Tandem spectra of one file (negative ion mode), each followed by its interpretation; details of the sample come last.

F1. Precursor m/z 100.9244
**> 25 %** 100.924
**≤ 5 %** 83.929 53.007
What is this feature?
Reads as inorganic or metal-containing ion. A better scan would help confirm this. The spectrum may be mixed. Retention time: 3.4 min. Collision energy 21.5.

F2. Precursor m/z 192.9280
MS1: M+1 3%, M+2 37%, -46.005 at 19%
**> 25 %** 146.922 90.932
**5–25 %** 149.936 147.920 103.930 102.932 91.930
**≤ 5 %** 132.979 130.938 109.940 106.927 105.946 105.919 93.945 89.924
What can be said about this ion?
Reads as inorganic or metal-containing ion. Retention time: 3.4 min. Collision energy 21.5.

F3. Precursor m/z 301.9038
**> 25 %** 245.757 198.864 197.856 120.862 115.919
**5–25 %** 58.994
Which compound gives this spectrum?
Reads as inorganic or metal-containing ion. Retention time: 3.4 min. Collision energy 21.5.

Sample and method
Species: Solanum lycopersicum
Acquired on: Thermo Q Exactive Plus Orbitrap
Study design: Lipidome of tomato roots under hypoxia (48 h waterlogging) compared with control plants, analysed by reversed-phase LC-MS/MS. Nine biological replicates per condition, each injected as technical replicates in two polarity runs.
This injection: strain: Moneymaker; material: roots; treatment: hypoxia (48 h waterlogging); method: C30 reversed phase, negative mode; extract: isopropanol/chloroform/methanol lipid extraction
Study: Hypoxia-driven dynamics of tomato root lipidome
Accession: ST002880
